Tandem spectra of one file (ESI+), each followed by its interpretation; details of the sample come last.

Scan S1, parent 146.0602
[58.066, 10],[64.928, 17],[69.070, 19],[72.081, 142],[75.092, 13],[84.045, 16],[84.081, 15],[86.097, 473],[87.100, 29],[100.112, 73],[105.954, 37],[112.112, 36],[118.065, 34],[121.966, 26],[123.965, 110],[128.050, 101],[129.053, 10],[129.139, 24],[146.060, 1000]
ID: The ion is C9H8NO+. RT 0.8 min.

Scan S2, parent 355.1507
[70.066, 136] C4H8N+,[72.081, 45] C4H10N+,[84.081, 138] C5H10N+,[86.097, 108] C5H12N+,[100.076, 51] C5H10NO+,[110.060, 37],[116.071, 56] C5H10NO2+,[122.060, 207] C7H8NO+,[124.076, 37],[125.071, 98] C6H9N2O+,[136.076, 35],[138.055, 40],[150.055, 303] C8H8NO2+,[152.071, 1000] C8H10NO2+,[153.074, 114],[162.055, 81] C9H8NO2+,[164.071, 130] C9H10NO2+,[168.066, 61] C8H10NO3+,[170.081, 664] C8H12NO3+,[171.085, 50],[182.081, 70] C9H12NO3+,[193.109, 37],[225.124, 169] C11H17N2O3+,[242.150, 40],[302.103, 83] C16H16NO5+,[319.129, 98] C16H19N2O5+,[320.113, 55] C16H18NO6+,[337.140, 41] C16H21N2O6+
ID: Likely formula C16H22N2O7 ([M+H]+, ion C16H23N2O7+). RT 0.8 min.

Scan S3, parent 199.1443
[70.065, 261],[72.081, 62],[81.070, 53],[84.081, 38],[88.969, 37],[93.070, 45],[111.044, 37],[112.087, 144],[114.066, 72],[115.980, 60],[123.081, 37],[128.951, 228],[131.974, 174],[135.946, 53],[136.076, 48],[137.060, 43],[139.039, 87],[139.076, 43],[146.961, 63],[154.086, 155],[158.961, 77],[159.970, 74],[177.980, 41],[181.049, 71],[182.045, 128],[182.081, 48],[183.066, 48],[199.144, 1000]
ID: The ion is C10H19N2O2+. This scan alone may not settle the call. RT 0.8 min.

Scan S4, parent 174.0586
[55.018, 573] C3H3O+,[67.055, 29],[69.070, 31],[71.050, 149] C4H7O+,[79.055, 81] C6H7+,[81.070, 57] C6H9+,[86.060, 133] C4H8NO+,[86.097, 28],[93.070, 124] C7H9+,[95.086, 49] C7H11+,[97.065, 214] C6H9O+,[102.037, 75] C4H8NS+,[109.065, 36],[111.081, 41] C7H11O+,[114.037, 33],[114.092, 31],[115.021, 127] C5H7OS+,[115.075, 43] C6H11O2+,[120.048, 34],[121.065, 43],[127.076, 29],[129.996, 32],[131.118, 28],[132.048, 651] C5H10NOS+,[133.051, 42],[139.076, 92],[156.012, 1000],[157.015, 71]
ID: Tentative composition C7H12NO2S+. RT 0.8 min.
Candidates, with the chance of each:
- 0.28 3-(2-acetamidoethylsulfanyl)propanoic acid, CC(=O)NCCSCCC(=O)O as [M+H-H2O]+
- 0.10 S-(2-acetamidoethyl) prop-2-enethioate, C=CC(=O)SCCNC(C)=O as [M+H]+
- 0.03 CC(=O)NCCSC(=O)C(C)O as [M+H-H2O]+ (in silico)
- 0.59 none of these

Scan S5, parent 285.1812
[70.065, 69] C4H8N+,[84.081, 122] C5H10N+,[86.097, 87] C5H12N+,[98.060, 111] C5H8NO+,[105.034, 217] C7H5O+,[105.070, 48] C8H9+,[121.065, 103] C8H9O+,[126.092, 722] C7H12NO+,[127.095, 41],[128.107, 79] C7H14NO+,[134.060, 44] C8H8NO+,[134.097, 86] C9H12N+,[144.081, 38],[146.060, 256] C9H8NO+,[151.050, 39],[152.071, 40],[154.086, 41] C8H12NO2+,[154.123, 39],[159.092, 42],[162.055, 108],[170.082, 44] C8H12NO3+,[188.071, 1000],[189.074, 113],[205.097, 202] C11H13N2O2+,[239.176, 187] C13H23N2O2+,[240.098, 169],[266.139, 49],[285.181, 503] C14H25N2O4+ precursor
ID: The ion is C14H25N2O4+. RT 0.8 min.

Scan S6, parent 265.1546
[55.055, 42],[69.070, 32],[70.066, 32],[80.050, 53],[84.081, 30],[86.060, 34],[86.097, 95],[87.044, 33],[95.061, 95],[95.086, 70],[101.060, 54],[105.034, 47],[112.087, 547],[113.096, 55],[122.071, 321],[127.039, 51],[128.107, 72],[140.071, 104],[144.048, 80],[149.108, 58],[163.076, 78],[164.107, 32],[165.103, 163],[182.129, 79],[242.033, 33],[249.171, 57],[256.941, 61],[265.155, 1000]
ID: Tentative composition C14H21N2O3+. This ion alone may not settle the call. RT 0.8 min.

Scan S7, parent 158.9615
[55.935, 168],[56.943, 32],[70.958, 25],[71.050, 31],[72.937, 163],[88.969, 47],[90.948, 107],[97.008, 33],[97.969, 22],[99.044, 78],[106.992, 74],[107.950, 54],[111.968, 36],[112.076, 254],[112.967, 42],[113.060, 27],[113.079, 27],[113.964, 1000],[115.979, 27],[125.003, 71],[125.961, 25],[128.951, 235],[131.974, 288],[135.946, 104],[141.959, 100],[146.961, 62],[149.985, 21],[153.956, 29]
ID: Likely inorganic or metal-containing ion. RT 0.8 min.

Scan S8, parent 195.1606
[70.066, 1000] C4H8N+,[71.069, 33],[73.029, 38],[80.050, 110] C5H6N+,[84.081, 34],[87.044, 20],[89.060, 71],[112.087, 769] C5H10N3+,[113.090, 33],[123.081, 20],[126.972, 23],[135.044, 70],[136.076, 21],[137.060, 22],[150.091, 21],[153.102, 121],[155.974, 30],[172.977, 21],[176.071, 21],[178.086, 33],[179.082, 39],[195.161, 190] C10H19N4+ precursor
ID: Tentative composition C10H19N4+. RT 0.8 min.

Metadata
Source: Mus musculus
Acquired on: Q Exactive
Study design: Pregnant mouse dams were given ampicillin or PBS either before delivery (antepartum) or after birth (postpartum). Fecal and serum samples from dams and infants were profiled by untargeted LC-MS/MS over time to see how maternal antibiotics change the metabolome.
Method: C18 positive mode DDA Q Exactive
Material: feces
Project: Maternal Infant Mouse Antibiotics
Keywords: antibiotics, milk
